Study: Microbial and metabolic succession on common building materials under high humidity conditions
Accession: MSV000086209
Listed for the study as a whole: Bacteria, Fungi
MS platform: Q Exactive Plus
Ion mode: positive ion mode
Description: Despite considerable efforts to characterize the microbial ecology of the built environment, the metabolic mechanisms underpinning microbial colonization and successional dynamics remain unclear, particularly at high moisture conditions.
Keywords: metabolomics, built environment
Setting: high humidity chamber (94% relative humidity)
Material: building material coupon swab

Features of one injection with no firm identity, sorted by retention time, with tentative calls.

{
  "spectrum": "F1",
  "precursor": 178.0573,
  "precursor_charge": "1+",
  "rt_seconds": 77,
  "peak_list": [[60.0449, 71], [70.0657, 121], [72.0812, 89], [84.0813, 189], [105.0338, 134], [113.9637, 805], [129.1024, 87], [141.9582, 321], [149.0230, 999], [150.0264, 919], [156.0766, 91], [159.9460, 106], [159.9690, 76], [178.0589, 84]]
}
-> Neutral losses: C2H4 to 150.0264. Fragments with one fitting formula: 70.0657 C4H8N+, 60.0449 C2H6NO+. No formula scored well. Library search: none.

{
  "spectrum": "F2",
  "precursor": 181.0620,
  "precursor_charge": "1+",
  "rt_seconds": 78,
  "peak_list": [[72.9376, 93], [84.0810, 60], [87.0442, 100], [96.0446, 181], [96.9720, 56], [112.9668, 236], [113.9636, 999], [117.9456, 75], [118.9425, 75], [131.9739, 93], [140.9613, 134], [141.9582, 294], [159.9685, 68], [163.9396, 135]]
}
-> Tentative composition C8H14KO2+. Another ion of the same compound would help confirm this. Some main peaks are unassigned, so the spectrum may be mixed.

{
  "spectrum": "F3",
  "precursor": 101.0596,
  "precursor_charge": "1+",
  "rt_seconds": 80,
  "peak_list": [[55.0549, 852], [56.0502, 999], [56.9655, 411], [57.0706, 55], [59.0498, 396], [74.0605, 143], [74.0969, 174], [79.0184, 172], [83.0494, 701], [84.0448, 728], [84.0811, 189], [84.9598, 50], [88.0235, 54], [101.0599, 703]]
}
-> Neutral losses: H2O to 83.0494, C2H2O to 59.0498, CH2O2 to 55.0549. Fragments with one fitting formula: 83.0494 C5H7O+, 59.0498 C3H7O+, 57.0706 C4H9+, 56.0502 C3H6N+, 55.0549 C4H7+. No formula scored well. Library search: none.

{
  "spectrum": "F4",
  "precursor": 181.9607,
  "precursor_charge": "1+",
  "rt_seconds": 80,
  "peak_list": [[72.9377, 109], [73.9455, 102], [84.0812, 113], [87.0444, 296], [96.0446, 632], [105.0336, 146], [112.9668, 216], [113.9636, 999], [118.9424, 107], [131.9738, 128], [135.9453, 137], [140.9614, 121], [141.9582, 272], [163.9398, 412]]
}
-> Reads as inorganic or metal-containing ion. (p = 0.80)

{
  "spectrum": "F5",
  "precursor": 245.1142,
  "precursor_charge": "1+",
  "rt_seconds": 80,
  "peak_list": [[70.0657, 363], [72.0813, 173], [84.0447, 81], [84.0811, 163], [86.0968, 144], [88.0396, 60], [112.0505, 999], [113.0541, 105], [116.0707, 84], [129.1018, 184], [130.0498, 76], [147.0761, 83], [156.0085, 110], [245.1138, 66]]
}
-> Fragments with one fitting formula: 147.0761 C5H11N2O3+, 130.0498 C5H8NO3+, 116.0707 C5H10NO2+, 88.0396 C3H6NO2+, 86.0968 C5H12N+, 84.0811 C5H10N+, 84.0447 C4H6NO+, 72.0813 C4H10N+, 70.0657 C4H8N+. Often a marker: 84.0811 (lysine or pipecolate immonium), 70.0657 (proline immonium); isomers are possible. No formula scored well. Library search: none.

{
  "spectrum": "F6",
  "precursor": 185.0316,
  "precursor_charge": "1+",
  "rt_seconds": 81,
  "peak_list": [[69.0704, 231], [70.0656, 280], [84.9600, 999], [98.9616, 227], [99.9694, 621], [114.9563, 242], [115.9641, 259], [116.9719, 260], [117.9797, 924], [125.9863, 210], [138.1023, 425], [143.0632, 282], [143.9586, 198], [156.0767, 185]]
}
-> The ion is C5H10KN2O3+. Another ion of the same compound would help confirm this. Some main peaks are unassigned, so the spectrum may be mixed.

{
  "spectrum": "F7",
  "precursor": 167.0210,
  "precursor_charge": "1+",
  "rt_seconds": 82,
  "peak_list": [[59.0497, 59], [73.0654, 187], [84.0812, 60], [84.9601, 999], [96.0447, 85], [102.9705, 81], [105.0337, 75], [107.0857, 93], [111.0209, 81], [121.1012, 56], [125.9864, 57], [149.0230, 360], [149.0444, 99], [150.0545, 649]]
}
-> Likely calcium adduct ion: CaC2H8N4ONa+. (p = 0.55)

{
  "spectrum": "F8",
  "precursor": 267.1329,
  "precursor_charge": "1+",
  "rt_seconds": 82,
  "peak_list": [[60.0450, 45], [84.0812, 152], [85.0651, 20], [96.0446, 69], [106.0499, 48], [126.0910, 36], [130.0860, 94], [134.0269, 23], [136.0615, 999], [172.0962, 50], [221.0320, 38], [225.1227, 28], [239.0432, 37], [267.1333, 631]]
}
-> Tentative composition C13H19N2O4+. This scan alone may not settle the call.

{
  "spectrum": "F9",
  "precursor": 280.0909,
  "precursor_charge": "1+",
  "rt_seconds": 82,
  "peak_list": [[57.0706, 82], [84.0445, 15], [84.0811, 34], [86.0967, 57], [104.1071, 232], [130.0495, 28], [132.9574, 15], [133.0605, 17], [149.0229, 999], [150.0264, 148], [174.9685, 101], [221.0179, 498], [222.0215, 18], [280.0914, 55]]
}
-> Likely Glycero-3-phosphocholine, C[N+](C)(C)CCOP(=O)([O-])OCC(O)CO (C8H20NO6P, [M+Na]+).

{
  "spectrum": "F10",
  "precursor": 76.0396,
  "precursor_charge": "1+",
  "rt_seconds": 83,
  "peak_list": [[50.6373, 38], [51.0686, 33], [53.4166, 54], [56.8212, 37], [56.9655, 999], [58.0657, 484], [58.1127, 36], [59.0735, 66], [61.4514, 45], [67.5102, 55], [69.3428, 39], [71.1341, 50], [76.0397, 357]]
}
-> Tentative composition C2H6NO2+. Some main peaks are unassigned, so the spectrum may be mixed.

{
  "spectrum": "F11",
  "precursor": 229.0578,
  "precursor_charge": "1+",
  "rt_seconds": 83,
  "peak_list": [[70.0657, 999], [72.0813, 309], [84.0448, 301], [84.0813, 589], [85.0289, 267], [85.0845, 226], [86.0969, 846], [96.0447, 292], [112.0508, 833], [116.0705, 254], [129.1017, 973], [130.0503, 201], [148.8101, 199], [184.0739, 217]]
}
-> Tentative composition C7H14KN2O4+. Another ion of the same compound would help confirm this. (p = 0.68).
Peak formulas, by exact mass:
- 70.0657 C4H8N+ (loss of C3H6KNO4)
- 72.0813 C4H10N+ (loss of C3H4KNO4)
- 84.0448 C4H6NO+ (loss of C3H8KNO3)
- 84.0813 C5H10N+ (loss of C2H4KNO4)
- 85.0289 C4H5O2+ (loss of C3H9KN2O2)
- 86.0969 C5H12N+ (loss of C2H2KNO4)
- 96.0447 C5H6NO+ (loss of C2H8KNO3)
- 116.0705 C5H10NO2+ (loss of C2H4KNO2)
- 129.1017 C6H13N2O+ (loss of CHKO3)
- 130.0503 C5H8NO3+ (loss of C2H6KNO)

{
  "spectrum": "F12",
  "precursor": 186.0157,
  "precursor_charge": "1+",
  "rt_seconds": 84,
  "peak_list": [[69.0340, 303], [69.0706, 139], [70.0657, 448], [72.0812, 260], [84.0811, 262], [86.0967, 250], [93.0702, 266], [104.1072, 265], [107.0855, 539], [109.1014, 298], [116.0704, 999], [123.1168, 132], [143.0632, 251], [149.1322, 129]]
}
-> No formula scored well. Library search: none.

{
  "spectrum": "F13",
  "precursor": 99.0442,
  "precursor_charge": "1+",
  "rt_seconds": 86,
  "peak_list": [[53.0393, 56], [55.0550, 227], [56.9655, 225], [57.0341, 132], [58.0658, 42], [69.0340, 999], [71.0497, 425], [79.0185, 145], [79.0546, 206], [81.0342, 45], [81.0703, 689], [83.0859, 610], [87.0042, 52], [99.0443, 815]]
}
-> Tentative composition C5H7O2+. Possibly formed in the source.

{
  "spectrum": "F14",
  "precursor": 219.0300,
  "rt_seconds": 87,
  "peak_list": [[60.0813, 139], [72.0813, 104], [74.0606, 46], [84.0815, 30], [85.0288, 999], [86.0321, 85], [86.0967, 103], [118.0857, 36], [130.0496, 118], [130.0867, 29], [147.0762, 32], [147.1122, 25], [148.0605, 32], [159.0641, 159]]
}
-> No formula scored well. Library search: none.

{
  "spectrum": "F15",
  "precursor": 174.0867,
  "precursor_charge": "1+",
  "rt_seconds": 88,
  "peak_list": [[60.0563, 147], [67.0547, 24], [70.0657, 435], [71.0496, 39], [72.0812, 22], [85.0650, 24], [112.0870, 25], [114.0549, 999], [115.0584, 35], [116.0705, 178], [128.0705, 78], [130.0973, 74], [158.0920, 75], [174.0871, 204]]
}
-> Tentatively 2-oxoarginine, N=C(N)NCCCC(=O)C(=O)O (C6H11N3O3, [M+H]+). (p = 0.53).
Peak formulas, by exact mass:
- 70.0657 C4H8N+ (loss of C2H4N2O3)
- 114.0549 C5H8NO2+ (loss of CH4N2O)
- 116.0705 C5H10NO2+ (loss of CH2N2O)
- 130.0973 C5H12N3O+ (loss of CO2)
- 174.0871 C6H12N3O3+ precursor
Structure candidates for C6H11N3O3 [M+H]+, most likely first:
- 0.53 2-oxoarginine, N=C(N)NCCCC(=O)C(=O)O
- 0.47 other

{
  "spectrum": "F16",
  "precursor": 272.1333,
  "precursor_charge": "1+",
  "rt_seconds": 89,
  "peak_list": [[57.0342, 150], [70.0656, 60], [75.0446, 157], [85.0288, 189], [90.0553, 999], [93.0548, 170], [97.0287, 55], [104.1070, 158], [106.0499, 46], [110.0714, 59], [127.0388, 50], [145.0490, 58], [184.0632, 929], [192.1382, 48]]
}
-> Tentative composition C9H22NO8+. (p = 0.56).
Peak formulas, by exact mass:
- 57.0342 C3H5O+
- 75.0446 C3H7O2+ (loss of C6H15NO6)
- 85.0288 C4H5O2+ (loss of C5H17NO6)
- 93.0548 C3H9O3+ (loss of C6H13NO5)
- 97.0287 C5H5O2+ (loss of C4H17NO6)
- 127.0388 C6H7O3+ (loss of C3H15NO5)
- 145.0490 C6H9O4+ (loss of C3H13NO4)

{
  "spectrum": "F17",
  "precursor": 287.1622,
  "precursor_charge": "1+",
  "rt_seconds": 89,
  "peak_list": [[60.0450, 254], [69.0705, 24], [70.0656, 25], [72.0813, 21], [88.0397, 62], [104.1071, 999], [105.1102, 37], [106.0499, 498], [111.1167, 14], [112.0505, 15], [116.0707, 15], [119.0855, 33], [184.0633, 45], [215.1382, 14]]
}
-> Fragments with one fitting formula: 104.1071 C5H14NO+, 88.0397 C3H6NO2+, 60.0450 C2H6NO+. Often a marker: 104.1071 (choline); isomers are possible. No formula scored well. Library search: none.

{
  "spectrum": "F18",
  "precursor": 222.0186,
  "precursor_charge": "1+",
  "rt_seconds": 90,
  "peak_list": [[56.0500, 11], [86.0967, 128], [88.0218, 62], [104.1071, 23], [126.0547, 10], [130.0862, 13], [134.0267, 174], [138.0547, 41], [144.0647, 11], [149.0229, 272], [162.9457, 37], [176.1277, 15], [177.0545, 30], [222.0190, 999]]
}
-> The ion is C5H13KNO4S+. Class: Organic sulfuric acids and derivatives. Another ion of the same compound would help confirm this. (p = 0.92).
Peak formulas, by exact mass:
- 56.0500 C3H6N+ (loss of C2H7KO4S)
- 86.0967 C5H12N+ (loss of HKO4S)
- 88.0218 C3H6NS+ (loss of C2H7KO4)
- 134.0267 C4H8NO2S+ (loss of CH5KO2)
- 162.9457 C2H4KO4S+ (loss of C3H9N)
- 222.0190 C5H13KNO4S+ precursor

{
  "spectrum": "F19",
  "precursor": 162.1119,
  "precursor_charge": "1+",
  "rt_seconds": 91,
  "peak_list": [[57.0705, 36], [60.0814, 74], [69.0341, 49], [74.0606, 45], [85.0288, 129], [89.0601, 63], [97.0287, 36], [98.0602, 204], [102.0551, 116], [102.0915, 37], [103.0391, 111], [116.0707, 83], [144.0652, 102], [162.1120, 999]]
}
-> The ion is C7H16NO3+. This scan alone may not settle the call. (p = 0.98).
Peak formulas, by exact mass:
- 57.0705 C4H9+ (loss of C3H7NO3)
- 60.0814 C3H10N+ (loss of C4H6O3)
- 69.0341 C4H5O+ (loss of C3H11NO2)
- 74.0606 C3H8NO+ (loss of C4H8O2)
- 85.0288 C4H5O2+ (loss of C3H11NO)
- 89.0601 C4H9O2+ (loss of C3H7NO)
- 98.0602 C5H8NO+ (loss of C2H8O2)
- 102.0551 C4H8NO2+ (loss of C3H8O)
- 102.0915 C5H12NO+ (loss of C2H4O2)
- 103.0391 C4H7O3+ (loss of C3H9N)
- 116.0707 C5H10NO2+ (loss of C2H6O)
- 162.1120 C7H16NO3+ precursor

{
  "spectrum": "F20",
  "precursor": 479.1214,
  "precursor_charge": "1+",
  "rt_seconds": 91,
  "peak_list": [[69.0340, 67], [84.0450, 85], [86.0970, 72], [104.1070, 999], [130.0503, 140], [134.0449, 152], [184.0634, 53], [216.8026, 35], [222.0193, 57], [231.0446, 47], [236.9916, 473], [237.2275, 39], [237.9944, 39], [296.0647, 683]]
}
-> Fragments with one fitting formula: 130.0503 C5H8NO3+, 104.1070 C5H14NO+, 86.0970 C5H12N+, 84.0450 C4H6NO+, 69.0340 C4H5O+. Often a marker: 104.1070 (choline); isomers are possible. Candidate ion formulas, none certain: C20H23N4O8S+ (86% of fragment height). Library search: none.

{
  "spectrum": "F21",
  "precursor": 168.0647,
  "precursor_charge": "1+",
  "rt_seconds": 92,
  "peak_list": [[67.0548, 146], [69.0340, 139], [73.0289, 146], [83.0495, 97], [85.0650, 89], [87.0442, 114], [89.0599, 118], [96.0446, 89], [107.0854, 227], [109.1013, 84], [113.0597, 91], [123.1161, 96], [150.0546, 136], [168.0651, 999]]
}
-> The ion is C8H10NO3+. (p = 1.00).
Peak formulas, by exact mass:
- 67.0548 C5H7+ (loss of C3H3NO3)
- 69.0340 C4H5O+ (loss of C4H5NO2)
- 73.0289 C3H5O2+ (loss of C5H5NO)
- 83.0495 C5H7O+ (loss of C3H3NO2)
- 85.0650 C5H9O+ (loss of C3HNO2)
- 87.0442 C4H7O2+ (loss of C4H3NO)
- 96.0446 C5H6NO+ (loss of C3H4O2)
- 113.0597 C6H9O2+ (loss of C2HNO)
- 150.0546 C8H8NO2+ (loss of H2O)
- 168.0651 C8H10NO3+ precursor

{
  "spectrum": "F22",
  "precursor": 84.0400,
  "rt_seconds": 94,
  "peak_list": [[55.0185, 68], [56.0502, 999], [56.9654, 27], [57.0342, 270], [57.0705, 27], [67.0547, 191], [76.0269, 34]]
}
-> No formula scored well. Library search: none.

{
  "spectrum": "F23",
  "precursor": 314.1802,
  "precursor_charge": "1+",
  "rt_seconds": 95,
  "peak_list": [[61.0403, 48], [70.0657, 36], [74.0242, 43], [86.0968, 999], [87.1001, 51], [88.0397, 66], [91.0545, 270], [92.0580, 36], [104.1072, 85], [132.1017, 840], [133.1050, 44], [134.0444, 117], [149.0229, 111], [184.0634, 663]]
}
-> Tentative composition C12H28NO8+. This spectrum alone may not be enough to confirm it. (p = 0.74).
Peak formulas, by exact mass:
- 91.0545 C7H7+
- 149.0229 C8H5O3+ (loss of C4H23NO5)

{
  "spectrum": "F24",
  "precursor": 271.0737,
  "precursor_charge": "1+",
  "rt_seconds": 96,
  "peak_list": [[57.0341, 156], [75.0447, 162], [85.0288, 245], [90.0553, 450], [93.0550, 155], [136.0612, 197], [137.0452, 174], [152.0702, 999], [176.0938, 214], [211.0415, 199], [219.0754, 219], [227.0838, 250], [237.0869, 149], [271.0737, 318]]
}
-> Neutral losses: H2S to 237.0869, CO2 to 227.0838. Candidate ion formulas, none certain: C11H15N2O4S+ (86% of fragment height). If right, neutral C11H14N2O4S, [M+H]+. Assuming C11H15N2O4S+: peaks explained: 237.0869 C11H13N2O4+, 227.0838 C10H15N2O2S+, 219.0754 C11H11N2O3+, 211.0415 C10H11O3S+, 152.0702 C8H10NO2+, 136.0612 C4H10NO4+, 93.0550 C3H9O3+, 90.0553 C3H8NO2+, 85.0288 C4H5O2+, 75.0447 C3H7O2+, 57.0341 C3H5O+. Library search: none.

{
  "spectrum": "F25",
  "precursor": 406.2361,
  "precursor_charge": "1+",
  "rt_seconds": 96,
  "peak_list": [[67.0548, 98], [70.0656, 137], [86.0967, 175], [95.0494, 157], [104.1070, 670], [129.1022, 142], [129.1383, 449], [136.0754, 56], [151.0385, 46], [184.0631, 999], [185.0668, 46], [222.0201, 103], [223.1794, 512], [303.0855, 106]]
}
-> Fragments with one fitting formula: 129.1383 C7H17N2+, 129.1022 C6H13N2O+, 104.1070 C5H14NO+, 95.0494 C6H7O+, 86.0967 C5H12N+, 70.0656 C4H8N+, 67.0548 C5H7+. Often a marker: 104.1070 (choline), 86.0967 (leucine or isoleucine immonium); isomers are possible. Candidate ion formulas, none certain: C18H36N3O5S+ (89% of fragment height). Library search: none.

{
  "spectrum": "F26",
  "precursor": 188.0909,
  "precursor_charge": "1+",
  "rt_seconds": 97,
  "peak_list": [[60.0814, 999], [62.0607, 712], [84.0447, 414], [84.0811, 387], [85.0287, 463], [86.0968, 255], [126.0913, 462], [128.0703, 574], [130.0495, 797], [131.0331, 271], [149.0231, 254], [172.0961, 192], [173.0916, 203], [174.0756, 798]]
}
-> Tentative composition C8H14NO4+. (p = 0.77).
Peak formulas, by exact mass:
- 60.0814 C3H10N+ (loss of C5H4O4)
- 62.0607 C2H8NO+ (loss of C6H6O3)
- 84.0447 C4H6NO+ (loss of C4H8O3)
- 84.0811 C5H10N+ (loss of C3H4O4)
- 85.0287 C4H5O2+ (loss of C4H9NO2)
- 86.0968 C5H12N+ (loss of C3H2O4)
- 126.0913 C7H12NO+ (loss of CH2O3)
- 128.0703 C6H10NO2+ (loss of C2H4O2)
- 130.0495 C5H8NO3+ (loss of C3H6O)
- 131.0331 C5H7O4+ (loss of C3H7N)
- 174.0756 C7H12NO4+ (loss of CH2)

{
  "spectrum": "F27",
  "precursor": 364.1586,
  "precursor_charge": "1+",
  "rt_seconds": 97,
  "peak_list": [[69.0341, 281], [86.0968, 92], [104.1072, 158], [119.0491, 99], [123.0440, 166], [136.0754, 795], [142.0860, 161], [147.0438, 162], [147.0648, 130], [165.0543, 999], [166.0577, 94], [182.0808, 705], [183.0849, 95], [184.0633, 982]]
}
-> Fragments with one fitting formula: 123.0440 C7H7O2+, 104.1072 C5H14NO+, 86.0968 C5H12N+, 69.0341 C4H5O+. Often a marker: 104.1072 (choline); isomers are possible. No formula scored well. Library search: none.

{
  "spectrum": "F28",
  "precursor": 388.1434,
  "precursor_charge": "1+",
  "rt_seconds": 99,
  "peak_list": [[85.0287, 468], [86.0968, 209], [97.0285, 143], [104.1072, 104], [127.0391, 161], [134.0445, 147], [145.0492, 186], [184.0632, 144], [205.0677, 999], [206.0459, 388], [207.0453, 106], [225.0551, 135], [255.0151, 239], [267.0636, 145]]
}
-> Tentative composition C13H26NO12+.

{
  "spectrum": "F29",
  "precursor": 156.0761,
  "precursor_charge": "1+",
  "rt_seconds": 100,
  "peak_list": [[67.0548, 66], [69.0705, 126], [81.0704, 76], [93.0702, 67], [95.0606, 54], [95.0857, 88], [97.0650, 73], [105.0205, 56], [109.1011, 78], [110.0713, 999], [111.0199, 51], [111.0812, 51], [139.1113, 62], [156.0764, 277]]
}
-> Tentatively histidine, NC(Cc1c[nH]cn1)C(=O)O or a related isomer (C6H9N3O2, [M+H]+). (p = 0.61).
Peak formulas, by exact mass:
- 67.0548 C5H7+ (loss of CH3N3O2)
- 69.0705 C5H9+ (loss of CHN3O2)
- 95.0606 C5H7N2+ (loss of CH3NO2)
- 110.0713 C5H8N3+ (loss of CH2O2)
- 156.0764 C6H10N3O2+ precursor
Structure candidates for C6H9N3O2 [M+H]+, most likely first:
- 0.46 histidine, NC(Cc1c[nH]cn1)C(=O)O
- 0.54 other
